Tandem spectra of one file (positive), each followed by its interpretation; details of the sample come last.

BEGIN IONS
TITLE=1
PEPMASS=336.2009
318.206 100
164.107 37 C10H14NO+
123.081 36 C8H11O+
162.128 34 C11H16N+
222.146 33
204.138 33 C13H18NO+
276.159 24
218.156 24
239.291 22
137.095 21 C9H13O+
276.123 21
97.064 20 C6H9O+
169.036 17 C7H7NO4+•
204.800 17
END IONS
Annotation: Best ion formula, uncertain: C15H30NO7+. Another ion of the same compound would help confirm this. tR 7.9 min.

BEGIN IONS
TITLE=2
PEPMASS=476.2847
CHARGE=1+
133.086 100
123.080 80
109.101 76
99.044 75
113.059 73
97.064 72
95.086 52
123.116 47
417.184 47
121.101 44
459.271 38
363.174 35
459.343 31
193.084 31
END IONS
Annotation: Small ions: 123.116 C9H15+, 121.101 C9H13+, 109.101 C8H13+, 95.086 C7H11+. tR 7.9 min.

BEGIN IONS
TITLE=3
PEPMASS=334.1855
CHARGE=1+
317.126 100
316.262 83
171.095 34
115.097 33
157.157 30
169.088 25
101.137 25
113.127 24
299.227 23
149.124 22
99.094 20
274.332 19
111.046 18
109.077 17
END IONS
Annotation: Composition C15H28NO7+; not identified further. This scan alone may not settle the call. tR 8.0 min.

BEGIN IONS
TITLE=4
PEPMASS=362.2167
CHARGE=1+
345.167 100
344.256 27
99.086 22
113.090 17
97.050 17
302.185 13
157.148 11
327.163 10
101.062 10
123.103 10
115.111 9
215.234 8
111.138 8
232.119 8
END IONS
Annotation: Composition C17H32NO7+; not identified further. This scan alone may not settle the call. tR 8.0 min.

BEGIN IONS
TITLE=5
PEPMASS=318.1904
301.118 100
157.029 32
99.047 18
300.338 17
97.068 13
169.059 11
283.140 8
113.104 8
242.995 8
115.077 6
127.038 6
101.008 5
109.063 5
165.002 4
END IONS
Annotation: Composition C15H28NO6+; not identified further. This scan alone may not settle the call. Much of the strong signal is not assigned to this ion. tR 8.0 min.

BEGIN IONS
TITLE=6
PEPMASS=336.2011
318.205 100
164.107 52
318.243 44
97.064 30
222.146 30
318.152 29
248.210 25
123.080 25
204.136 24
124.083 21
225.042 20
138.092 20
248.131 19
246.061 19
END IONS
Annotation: Best ion formula, uncertain: C15H30NO7+. Another ion of the same compound would help confirm this. tR 8.1 min.

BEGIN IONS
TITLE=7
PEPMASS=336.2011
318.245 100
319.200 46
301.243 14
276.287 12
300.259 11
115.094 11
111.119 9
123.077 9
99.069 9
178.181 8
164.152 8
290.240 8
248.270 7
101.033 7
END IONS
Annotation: Best ion formula, uncertain: C15H30NO7+. Another ion of the same compound would help confirm this. tR 8.1 min.

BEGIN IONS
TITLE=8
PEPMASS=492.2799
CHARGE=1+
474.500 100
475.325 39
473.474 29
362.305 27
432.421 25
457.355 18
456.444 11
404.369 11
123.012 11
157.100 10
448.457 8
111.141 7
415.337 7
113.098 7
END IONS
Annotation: Best ion formula, uncertain: C23H42NO10+. This scan alone may not settle the call. tR 8.1 min.

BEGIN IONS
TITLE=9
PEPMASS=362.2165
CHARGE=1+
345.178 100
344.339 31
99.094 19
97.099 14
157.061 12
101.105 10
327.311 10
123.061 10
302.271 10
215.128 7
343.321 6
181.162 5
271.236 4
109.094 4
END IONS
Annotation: Composition C17H32NO7+; not identified further. This scan alone may not settle the call. tR 8.1 min.

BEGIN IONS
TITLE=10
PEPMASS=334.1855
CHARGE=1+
97.064 100 C6H9O+
99.044 85 C5H7O2+
101.059 78 C5H9O2+
169.086 73 C9H13O3+
215.129 58 C14H17NO+•
115.075 57 C6H11O2+
131.070 54 C6H11O3+
113.059 53 C6H9O2+
316.190 52
109.065 45 C7H9O+
111.080 35 C7H11O+
123.080 32 C8H11O+
149.060 30 C9H9O2+
125.060 29 C7H9O2+
END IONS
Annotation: Composition C15H28NO7+; not identified further. This scan alone may not settle the call. tR 8.1 min.

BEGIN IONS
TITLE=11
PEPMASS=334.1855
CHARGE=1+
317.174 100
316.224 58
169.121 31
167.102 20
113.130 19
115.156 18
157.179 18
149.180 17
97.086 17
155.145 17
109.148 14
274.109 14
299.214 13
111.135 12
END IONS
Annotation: Composition C15H28NO7+; not identified further. This scan alone may not settle the call. tR 8.2 min.

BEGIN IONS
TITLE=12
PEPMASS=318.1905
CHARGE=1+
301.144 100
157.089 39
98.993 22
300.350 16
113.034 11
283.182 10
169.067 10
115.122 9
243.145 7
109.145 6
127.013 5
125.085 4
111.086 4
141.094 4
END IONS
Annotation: Composition C15H28NO6+; not identified further. This scan alone may not settle the call. Much of the strong signal is not assigned to this ion. tR 8.2 min.

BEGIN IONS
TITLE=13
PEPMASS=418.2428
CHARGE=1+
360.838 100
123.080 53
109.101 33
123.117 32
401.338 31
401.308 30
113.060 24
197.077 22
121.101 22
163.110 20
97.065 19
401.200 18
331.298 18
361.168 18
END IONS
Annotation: Small ions: 123.117 C9H15+, 121.101 C9H13+, 113.060 C6H9O2+, 109.101 C8H13+. tR 8.2 min.

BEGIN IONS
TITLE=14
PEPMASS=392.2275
99.044 100 C5H7O2+
97.064 56 C6H9O+
115.075 54 C6H11O2+
113.060 50 C6H9O2+
123.080 43 C8H11O+
101.059 43 C5H9O2+
109.064 32 C7H9O+
125.096 32 C8H13O+
95.085 31 C7H11+
109.101 31 C8H13+
374.262 30
141.091 26 C8H13O2+
374.209 26
111.043 25 C6H7O2+
END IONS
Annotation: Best ion formula, uncertain: C18H34NO8+. tR 8.2 min.

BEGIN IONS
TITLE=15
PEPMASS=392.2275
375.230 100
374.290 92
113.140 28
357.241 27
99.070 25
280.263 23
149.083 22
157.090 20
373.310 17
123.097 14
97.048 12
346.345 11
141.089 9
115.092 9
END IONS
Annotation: Best ion formula, uncertain: C18H34NO8+. This scan alone may not settle the call. tR 8.3 min.

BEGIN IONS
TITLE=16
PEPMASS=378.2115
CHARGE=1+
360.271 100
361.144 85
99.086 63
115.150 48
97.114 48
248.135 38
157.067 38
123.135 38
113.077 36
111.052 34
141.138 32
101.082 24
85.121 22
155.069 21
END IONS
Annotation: Small ions: 141.138 C8H17N2+. tR 8.3 min.

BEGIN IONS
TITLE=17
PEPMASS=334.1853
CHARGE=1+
97.065 100 C6H9O+
101.059 65 C5H9O2+
115.075 49 C6H11O2+
169.086 48 C9H13O3+
215.127 43 C11H19O4+
131.070 43 C6H11O3+
113.059 36 C6H9O2+
109.065 34 C7H9O+
99.044 32 C5H7O2+
316.190 24
127.075 24 C7H11O2+
95.085 21 C7H11+
246.074 18 C10H14O7+•
316.224 18
END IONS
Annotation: Best ion formula, uncertain: C15H28NO7+. The call may need more than this one scan. tR 8.3 min.

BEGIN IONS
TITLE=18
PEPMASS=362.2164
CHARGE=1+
345.190 100 C17H29O7+ (loss of NH3)
344.337 32
99.058 21
113.075 19
123.053 12
101.079 12
97.087 11
115.091 10
157.041 9
343.305 7
327.192 7
215.130 7
111.115 7
302.297 6
END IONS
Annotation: C17H32NO7+; most likely C17H28O7 as [M+NH4]+. No structure assigned. This scan alone may not settle the call. tR 8.3 min.

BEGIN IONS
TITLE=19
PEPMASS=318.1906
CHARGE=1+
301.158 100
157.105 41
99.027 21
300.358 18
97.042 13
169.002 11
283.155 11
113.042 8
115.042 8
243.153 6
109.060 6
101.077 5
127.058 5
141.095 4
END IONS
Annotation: Composition C15H28NO6+; not identified further. This scan alone may not settle the call. Much of the strong signal is not assigned to this ion. tR 8.3 min.

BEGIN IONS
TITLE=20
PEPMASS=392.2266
99.044 100 C5H7O2+
97.064 82 C6H9O+
115.075 72 C6H11O2+
113.059 58 C6H9O2+
101.059 43 C5H9O2+
374.309 42
149.024 40 C8H5O3+
109.101 38 C8H13+
95.086 37 C7H11+
374.250 35
123.081 31 C8H11O+
169.085 31 C9H13O3+
141.091 27 C8H13O2+
109.065 27 C7H9O+
END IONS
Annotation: Best ion formula, uncertain: C18H34NO8+. tR 8.4 min.

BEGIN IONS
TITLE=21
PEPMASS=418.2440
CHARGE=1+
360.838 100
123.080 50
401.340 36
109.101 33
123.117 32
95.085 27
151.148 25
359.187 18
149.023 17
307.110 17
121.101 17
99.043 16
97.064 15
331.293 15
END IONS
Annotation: Small ions: 151.148 C11H19+, 123.117 C9H15+, 121.101 C9H13+, 109.101 C8H13+. tR 8.4 min.

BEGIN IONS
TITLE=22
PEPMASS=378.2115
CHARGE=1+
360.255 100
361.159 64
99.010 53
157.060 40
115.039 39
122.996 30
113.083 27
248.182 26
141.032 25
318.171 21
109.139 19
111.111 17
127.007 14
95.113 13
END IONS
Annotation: Small ions: 157.060 C6H9N2O3+, 115.039 C5H7O3+. tR 8.4 min.

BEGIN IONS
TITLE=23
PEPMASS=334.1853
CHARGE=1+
97.065 100 C6H9O+
113.059 83 C6H9O2+
101.059 82 C5H9O2+
99.044 77 C5H7O2+
115.075 71 C6H11O2+
169.087 62 C9H13O3+
215.128 61 C11H19O4+
131.070 44 C6H11O3+
316.189 37
149.060 30 C9H9O2+
95.084 25 C7H11+
241.277 25
123.117 23 C9H15+
207.883 22
END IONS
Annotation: Best ion formula, uncertain: C15H28NO7+. The call may need more than this one scan. tR 8.4 min.

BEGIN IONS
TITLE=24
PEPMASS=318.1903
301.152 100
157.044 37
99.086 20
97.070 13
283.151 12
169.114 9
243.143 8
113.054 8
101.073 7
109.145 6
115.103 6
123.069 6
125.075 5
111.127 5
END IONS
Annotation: Composition C15H28NO6+; not identified further. This scan alone may not settle the call. tR 8.5 min.

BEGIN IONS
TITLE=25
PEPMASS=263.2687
132.138 100 C7H18NO+
104.992 17
245.153 8
245.226 6
245.116 6
123.080 5
245.189 4
203.107 4
137.096 4
217.159 4
217.122 3
109.101 3
123.117 3
175.111 2
END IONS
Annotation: Best ion formula, uncertain: C14H35N2O2+. tR 8.5 min.

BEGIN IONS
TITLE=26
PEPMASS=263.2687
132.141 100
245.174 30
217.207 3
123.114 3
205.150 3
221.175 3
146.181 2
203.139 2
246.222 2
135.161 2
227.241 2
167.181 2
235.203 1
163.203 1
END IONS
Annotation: Best ion formula, uncertain: C14H35N2O2+. This scan alone may not settle the call. Much of the strong signal is not assigned to this ion. tR 8.5 min.

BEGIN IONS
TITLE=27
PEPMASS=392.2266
99.044 100 C5H7O2+
97.064 89 C6H9O+
113.059 76 C6H9O2+
123.080 55 C8H11O+
109.101 42 C8H13+
101.060 39 C5H9O2+
121.101 38 C9H13+
115.074 36 C6H11O2+
374.297 34
125.096 32 C8H13O+
111.081 32 C7H11O+
374.233 30
157.085 30 C8H13O3+
169.086 29 C9H13O3+
END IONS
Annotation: Best ion formula, uncertain: C18H34NO8+. tR 8.6 min.

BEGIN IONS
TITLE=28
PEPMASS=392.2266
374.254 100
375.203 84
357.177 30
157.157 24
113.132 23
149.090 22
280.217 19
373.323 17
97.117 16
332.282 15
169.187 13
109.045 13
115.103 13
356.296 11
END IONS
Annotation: Best ion formula, uncertain: C18H34NO8+. This scan alone may not settle the call. tR 8.6 min.

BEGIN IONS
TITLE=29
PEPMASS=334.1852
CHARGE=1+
97.064 100 C6H9O+
99.044 78 C5H7O2+
215.128 63 C11H19O4+
115.075 62 C6H11O2+
101.059 59 C5H9O2+
113.060 58 C6H9O2+
95.086 49 C7H11+
123.080 47 C8H11O+
316.189 36
109.065 36 C7H9O+
169.085 35 C9H13O3+
131.071 28 C6H11O3+
274.934 27
102.884 26
END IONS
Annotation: Best ion formula, uncertain: C15H28NO7+. The call may need more than this one scan. tR 8.6 min.

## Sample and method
Acquired on: LTQ Velos ETD
Study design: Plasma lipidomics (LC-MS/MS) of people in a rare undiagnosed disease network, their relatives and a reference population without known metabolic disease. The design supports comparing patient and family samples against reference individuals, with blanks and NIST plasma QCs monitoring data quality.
Method: LC-MS/MS lipidomics positive mode
Run type: blank
Dataset: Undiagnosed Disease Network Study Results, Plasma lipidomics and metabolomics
